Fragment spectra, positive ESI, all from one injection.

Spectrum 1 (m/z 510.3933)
104.1073 (100) "C5H14NO+", 125.0001 (3), 184.0739 (16) "C5H15NO4P+", 510.3934 (51) "C26H57NO6P+ (precursor)"
Call: Likely the lipid LPC O-18:0 (C26H56NO6P, [M+H]+). Confidence 0.75. It comes off at 614 s.

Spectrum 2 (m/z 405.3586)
97.1013 (10) "C7H13+", 99.9988 (4), 107.0700 (7) "C4H11O3+", 113.0155 (3), 133.0865 (100), 151.0971 (15) "C6H15O4+", 177.1130 (16), 195.1233 (51) "C8H19O5+", 204.9410 (5), 323.9744 (4), 327.1779 (5), 359.0032 (5), 397.4537 (4), 402.3575 (5)
Call: Ion C23H49O5+, likely [M+H]+ of C23H48O5; structure open. Likely class: Organooxygen compounds. Confidence 0.98. It comes off at 634 s.
Structure candidates for C23H48O5 [M+H]+, most likely first: 2-[2-[2-(2-pentadecoxyethoxy)ethoxy]ethoxy]ethanol, CCCCCCCCCCCCCCCOCCOCCOCCOCCO, p=30%; other, p=70%

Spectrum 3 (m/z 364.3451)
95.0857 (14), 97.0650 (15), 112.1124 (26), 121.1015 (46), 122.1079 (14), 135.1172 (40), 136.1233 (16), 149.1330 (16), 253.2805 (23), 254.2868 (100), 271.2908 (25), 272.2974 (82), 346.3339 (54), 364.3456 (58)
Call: Mass differences fit H2O to 346.3339. Fragments with one fitting formula: 149.1330 C11H17+, 135.1172 C10H15+, 121.1015 C9H13+, 112.1124 C7H14N+, 97.0650 C6H9O+, 95.0857 C7H11+. Formula: undetermined. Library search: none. It comes off at 598 s.

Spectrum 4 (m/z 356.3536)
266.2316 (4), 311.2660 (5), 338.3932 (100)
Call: Ion formula C22H46NO2+; adduct and structure open. Some main peaks are unassigned, so the spectrum may be mixed. It comes off at 598 s.

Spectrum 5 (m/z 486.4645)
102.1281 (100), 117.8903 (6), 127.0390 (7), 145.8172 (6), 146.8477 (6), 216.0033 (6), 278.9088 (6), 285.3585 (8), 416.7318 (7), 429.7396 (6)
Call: Fragments with one fitting formula: 127.0390 C6H7O3+, 102.1281 C6H16N+. Formula: undetermined. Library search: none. It comes off at 583 s.

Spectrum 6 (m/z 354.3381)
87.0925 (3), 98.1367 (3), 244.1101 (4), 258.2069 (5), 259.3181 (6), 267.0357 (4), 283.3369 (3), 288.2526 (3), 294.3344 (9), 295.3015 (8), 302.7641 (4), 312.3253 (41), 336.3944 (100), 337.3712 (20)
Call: Ion formula probably C22H44NO2+. This scan alone may not settle the call. Some main peaks are unassigned, so the spectrum may be mixed. It comes off at 579 s.

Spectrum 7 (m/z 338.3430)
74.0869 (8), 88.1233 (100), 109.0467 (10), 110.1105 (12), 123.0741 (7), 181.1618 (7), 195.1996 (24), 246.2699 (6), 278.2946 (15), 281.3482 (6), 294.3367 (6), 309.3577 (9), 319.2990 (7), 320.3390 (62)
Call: Ion formula probably C22H44NO+. This scan alone may not settle the call. Some main peaks are unassigned, so the spectrum may be mixed. It comes off at 577 s.

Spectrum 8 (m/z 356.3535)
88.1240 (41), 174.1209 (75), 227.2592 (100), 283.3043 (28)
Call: Ion formula C22H46NO2+; adduct and structure open. Some main peaks are unassigned, so the spectrum may be mixed. It comes off at 635 s.

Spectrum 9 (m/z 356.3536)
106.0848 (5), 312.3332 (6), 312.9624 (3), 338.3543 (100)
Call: Ion formula probably C22H46NO2+. Some main peaks are unassigned, so the spectrum may be mixed. It comes off at 578 s.

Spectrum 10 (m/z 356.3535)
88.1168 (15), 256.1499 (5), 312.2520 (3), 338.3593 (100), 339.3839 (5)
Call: Ion formula C22H46NO2+; adduct and structure open. Some main peaks are unassigned, so the spectrum may be mixed. It comes off at 588 s.

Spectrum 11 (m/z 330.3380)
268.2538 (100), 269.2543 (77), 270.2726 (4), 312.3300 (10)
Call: Ion formula probably C20H44NO2+. This scan alone may not settle the call. Some main peaks are unassigned, so the spectrum may be mixed. It comes off at 571 s.

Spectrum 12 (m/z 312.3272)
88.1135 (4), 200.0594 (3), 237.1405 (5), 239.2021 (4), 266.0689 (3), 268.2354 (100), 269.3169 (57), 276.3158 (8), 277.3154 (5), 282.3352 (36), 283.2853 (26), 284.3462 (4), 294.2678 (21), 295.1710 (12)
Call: Ion formula probably C20H42NO+. This scan alone may not settle the call. Some main peaks are unassigned, so the spectrum may be mixed. It comes off at 573 s.

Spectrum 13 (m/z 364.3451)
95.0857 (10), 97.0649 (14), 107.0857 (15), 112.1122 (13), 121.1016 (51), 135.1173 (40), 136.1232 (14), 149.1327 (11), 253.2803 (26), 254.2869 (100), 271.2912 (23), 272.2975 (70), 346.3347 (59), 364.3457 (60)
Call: Mass differences fit H2O to 346.3347. Fragments with one fitting formula: 149.1327 C11H17+, 135.1173 C10H15+, 121.1016 C9H13+, 112.1122 C7H14N+, 107.0857 C8H11+, 97.0649 C6H9O+, 95.0857 C7H11+. Formula: undetermined. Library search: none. It comes off at 607 s.

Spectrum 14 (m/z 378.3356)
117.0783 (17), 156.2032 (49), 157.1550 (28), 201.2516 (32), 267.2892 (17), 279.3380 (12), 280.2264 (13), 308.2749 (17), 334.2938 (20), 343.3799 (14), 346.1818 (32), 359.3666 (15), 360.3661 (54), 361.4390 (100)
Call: Ion formula probably C22H45NNaO2+. Another ion of the same compound would help confirm this. Some main peaks are unassigned, so the spectrum may be mixed. It comes off at 596 s.

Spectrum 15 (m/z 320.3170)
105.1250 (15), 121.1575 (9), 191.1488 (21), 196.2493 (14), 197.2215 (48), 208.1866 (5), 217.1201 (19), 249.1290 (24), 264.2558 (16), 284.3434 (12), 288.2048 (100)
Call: Ion formula probably C18H42NO3+. Another ion of the same compound would help confirm this. Some main peaks are unassigned, so the spectrum may be mixed. It comes off at 605 s.

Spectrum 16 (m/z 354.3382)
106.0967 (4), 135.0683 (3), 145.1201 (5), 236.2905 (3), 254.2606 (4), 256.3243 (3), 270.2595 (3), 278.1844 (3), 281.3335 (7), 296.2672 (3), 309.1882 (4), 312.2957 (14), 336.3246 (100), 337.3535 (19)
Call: Ion formula C22H44NO2+; adduct and structure open. This scan alone may not settle the call. It comes off at 569 s.

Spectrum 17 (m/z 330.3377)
139.1642 (3), 268.3010 (100) "C18H38N+ (C2H6O2 lost)", 269.3250 (57), 270.1478 (3), 311.2509 (2), 312.3580 (10)
Call: Ion formula C20H44NO2+; adduct and structure open. This scan alone may not settle the call. Confidence 0.95. It comes off at 614 s.
Structure candidates for C20H40O2 [M+NH4]+, most likely first: eicosanoate, CCCCCCCCCCCCCCCCCCCC(=O)O, p=13%; other, p=87%

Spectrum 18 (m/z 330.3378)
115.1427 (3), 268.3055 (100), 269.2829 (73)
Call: Ion formula C20H44NO2+; adduct and structure open. Some main peaks are unassigned, so the spectrum may be mixed. It comes off at 583 s.

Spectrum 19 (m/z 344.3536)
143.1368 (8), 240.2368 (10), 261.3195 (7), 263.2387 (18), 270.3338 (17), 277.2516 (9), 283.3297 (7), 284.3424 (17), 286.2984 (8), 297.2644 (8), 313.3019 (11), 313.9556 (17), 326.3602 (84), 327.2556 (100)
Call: Ion formula C21H46NO2+; adduct and structure open. This scan alone may not settle the call. Some main peaks are unassigned, so the spectrum may be mixed. It comes off at 621 s.

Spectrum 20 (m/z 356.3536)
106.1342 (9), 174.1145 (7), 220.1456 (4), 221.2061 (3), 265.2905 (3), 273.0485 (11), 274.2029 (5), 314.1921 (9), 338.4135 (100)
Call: Ion formula probably C22H46NO2+. Some main peaks are unassigned, so the spectrum may be mixed. It comes off at 606 s.

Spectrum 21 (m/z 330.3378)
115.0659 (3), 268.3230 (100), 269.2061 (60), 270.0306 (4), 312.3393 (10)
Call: Ion formula probably C20H44NO2+. It comes off at 593 s.

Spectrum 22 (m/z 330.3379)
268.3014 (100) "C18H38N+ (C2H6O2 lost)", 269.3375 (67), 312.3734 (20)
Call: Ion C20H44NO2+, likely [M+H]+ of C20H43NO2; structure open. Confidence 0.74. It comes off at 604 s.
Structure candidates for C20H40O2 [M+NH4]+, most likely first: eicosanoate, CCCCCCCCCCCCCCCCCCCC(=O)O, p=10%; other, p=90%

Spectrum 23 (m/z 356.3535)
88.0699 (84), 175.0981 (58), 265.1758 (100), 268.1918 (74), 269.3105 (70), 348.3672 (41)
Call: Ion formula C22H46NO2+; adduct and structure open. Some main peaks are unassigned, so the spectrum may be mixed. It comes off at 626 s.

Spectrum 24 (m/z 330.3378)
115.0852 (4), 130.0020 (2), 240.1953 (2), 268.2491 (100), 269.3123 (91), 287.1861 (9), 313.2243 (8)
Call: Ion formula probably C20H44NO2+. Some main peaks are unassigned, so the spectrum may be mixed. It comes off at 629 s.

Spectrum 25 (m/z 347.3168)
95.0857 (4) "C7H11+", 97.1010 (9) "C7H13+", 107.0702 (11) "C4H11O3+", 121.1020 (3), 131.1652 (3), 133.0864 (59), 151.0971 (100) "C6H15O4+", 155.9775 (3), 184.2237 (3), 255.2900 (5), 298.3111 (11), 337.8749 (3)
Call: [M+H]+ of C20H42O4; a weak lead is 2-[2-(2-tetradecoxyethoxy)ethoxy]ethanol, CCCCCCCCCCCCCCOCCOCCOCCO or something close to it. Likely class: Organooxygen compounds. Confidence 0.52. It comes off at 588 s.
Structure candidates for C20H42O4 [M+H]+, most likely first: 2-[2-(2-tetradecoxyethoxy)ethoxy]ethanol, CCCCCCCCCCCCCCOCCOCCOCCO, p=40%; other, p=60%

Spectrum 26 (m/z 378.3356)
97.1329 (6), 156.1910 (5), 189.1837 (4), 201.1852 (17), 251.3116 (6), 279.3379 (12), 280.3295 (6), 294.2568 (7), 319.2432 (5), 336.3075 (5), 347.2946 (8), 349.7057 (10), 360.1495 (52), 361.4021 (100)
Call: Ion formula C22H45NNaO2+; adduct and structure open. Another ion of the same compound would help confirm this. Some main peaks are unassigned, so the spectrum may be mixed. It comes off at 623 s.

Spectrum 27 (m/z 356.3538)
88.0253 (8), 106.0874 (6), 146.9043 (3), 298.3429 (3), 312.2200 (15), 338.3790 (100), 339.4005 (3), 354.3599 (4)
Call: Ion formula C22H46NO2+; adduct and structure open. This scan alone may not settle the call. Some main peaks are unassigned, so the spectrum may be mixed. It comes off at 568 s.

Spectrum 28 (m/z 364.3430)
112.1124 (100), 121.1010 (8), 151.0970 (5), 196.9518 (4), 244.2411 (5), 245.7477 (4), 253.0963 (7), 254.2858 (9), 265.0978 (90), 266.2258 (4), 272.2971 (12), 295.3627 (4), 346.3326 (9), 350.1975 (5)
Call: Ion formula C20H46NO4+; adduct and structure open. Another ion of the same compound would help confirm this. It comes off at 586 s.

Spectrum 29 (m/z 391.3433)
90.0633 (41), 97.1014 (10) "C7H13+", 107.0709 (11) "C4H11O3+", 133.0864 (100), 134.0898 (37), 151.0972 (17) "C6H15O4+", 152.1006 (8), 177.1126 (12), 178.1161 (8), 195.1233 (37) "C8H19O5+", 196.1264 (20), 236.7529 (3), 245.1969 (3), 292.7001 (3)
Call: [M+H]+ of C22H46O5; a weak lead is 2-[2-[2-(2-tetradecoxyethoxy)ethoxy]ethoxy]ethanol, CCCCCCCCCCCCCCOCCOCCOCCOCCO or something close to it. Likely class: Organooxygen compounds. Confidence 0.53. It comes off at 568 s.
Structure candidates for C22H46O5 [M+H]+, most likely first: 2-[2-[2-(2-tetradecoxyethoxy)ethoxy]ethoxy]ethanol, CCCCCCCCCCCCCCOCCOCCOCCOCCO, p=53%; other, p=47%

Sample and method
Source: Homo sapiens
Instrument: LTQ Orbitrap Velos
Preparation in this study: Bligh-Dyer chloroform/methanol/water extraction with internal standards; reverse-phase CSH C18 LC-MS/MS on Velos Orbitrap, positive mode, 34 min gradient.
Treatment: GFP plasmid
Material: cells
Time: 48 h
Strain: HEK293T
Data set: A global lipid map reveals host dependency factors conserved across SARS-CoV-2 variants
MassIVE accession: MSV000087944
